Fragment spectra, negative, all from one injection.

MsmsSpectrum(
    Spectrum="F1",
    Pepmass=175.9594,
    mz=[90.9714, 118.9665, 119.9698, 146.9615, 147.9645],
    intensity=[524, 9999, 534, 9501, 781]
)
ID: Likely inorganic or metal-containing ion. RT 10.3 min. Collision energy 40.

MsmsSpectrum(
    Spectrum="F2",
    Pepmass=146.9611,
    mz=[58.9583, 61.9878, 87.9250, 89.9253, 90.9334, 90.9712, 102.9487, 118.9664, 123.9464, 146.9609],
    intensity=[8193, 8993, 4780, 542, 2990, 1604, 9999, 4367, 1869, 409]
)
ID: Likely inorganic or metal-containing ion. The spectrum may be mixed. RT 10.3 min. Collision energy 40.

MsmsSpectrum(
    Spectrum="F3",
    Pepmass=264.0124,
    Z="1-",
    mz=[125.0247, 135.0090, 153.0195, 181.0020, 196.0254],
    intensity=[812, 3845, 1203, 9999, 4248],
    assignment=["C6H5O3- loss of C3H2NNaO4", "", "C7H5O4- loss of C2H2NNaO3", "", "C8H6NO5- loss of CHNaO2"]
)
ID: Tentatively 5-Nitrovanillin, COc1cc(C=O)cc([N+](=O)[O-])c1O (C8H7NO5, [M-H+HCOONa]-). Another ion of the same compound would help confirm this. RT 10.3 min. Collision energy 40.

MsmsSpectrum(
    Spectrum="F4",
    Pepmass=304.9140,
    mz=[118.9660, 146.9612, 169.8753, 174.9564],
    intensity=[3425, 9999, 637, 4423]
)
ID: Likely inorganic or metal-containing ion. RT 10.4 min. Collision energy 40.

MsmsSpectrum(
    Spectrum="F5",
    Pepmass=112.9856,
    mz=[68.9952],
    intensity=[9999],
    assignment=["CF3- loss of CO2"]
)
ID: [M-H]- of C2HF3O2, probably Trifluoroacetic acid, O=C(O)C(F)(F)F. RT 10.4 min. Collision energy 40.
Structure candidates for C2HF3O2 [M-H]-, most likely first: Trifluoroacetic acid, O=C(O)C(F)(F)F, p=81%; none of these, p=19%

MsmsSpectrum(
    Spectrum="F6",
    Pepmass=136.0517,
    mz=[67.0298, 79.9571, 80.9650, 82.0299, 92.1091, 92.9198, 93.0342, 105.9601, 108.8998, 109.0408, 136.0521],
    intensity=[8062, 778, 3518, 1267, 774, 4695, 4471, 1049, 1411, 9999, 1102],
    assignment=["C3H3N2- loss of C3H3NO", "", "", "C4H4NO- loss of C2H2N2", "", "", "", "", "", "C5H5N2O- loss of HCN", "precursor"]
)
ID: C6H6N3O-; most likely C6H7N3O as [M-H]-. No structure assigned. The spectrum may be mixed. RT 10.3 min. Collision energy 40.

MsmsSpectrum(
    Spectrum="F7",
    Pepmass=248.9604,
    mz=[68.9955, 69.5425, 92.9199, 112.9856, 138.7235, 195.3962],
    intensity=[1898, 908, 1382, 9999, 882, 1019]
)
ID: Likely inorganic or metal-containing ion. RT 10.3 min. Collision energy 40.

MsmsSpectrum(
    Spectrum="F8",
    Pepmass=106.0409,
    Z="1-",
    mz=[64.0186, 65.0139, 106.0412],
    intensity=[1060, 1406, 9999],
    assignment=["C4H2N- loss of CH2N2", "C3HN2- loss of C2H3N", "precursor"]
)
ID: C5H4N3-; most likely C5H5N3 as [M-H]-. No structure assigned. This scan alone may not settle the call. RT 10.3 min. Collision energy 40.

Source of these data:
Sample origin: Canis lupus familiaris
Mass spectrometer: Thermo Q Exactive Orbitrap
Study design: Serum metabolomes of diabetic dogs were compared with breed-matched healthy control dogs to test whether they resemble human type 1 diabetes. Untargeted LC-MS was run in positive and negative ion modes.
Preparation in this study: Serum (100 µL) precipitated with 8:1:1 acetonitrile:methanol:acetone, dried, reconstituted in 0.1% formic acid; reversed-phase C18-PFP UHPLC, Q Exactive Orbitrap, positive and negative ESI separate injections.
Material: serum
Sample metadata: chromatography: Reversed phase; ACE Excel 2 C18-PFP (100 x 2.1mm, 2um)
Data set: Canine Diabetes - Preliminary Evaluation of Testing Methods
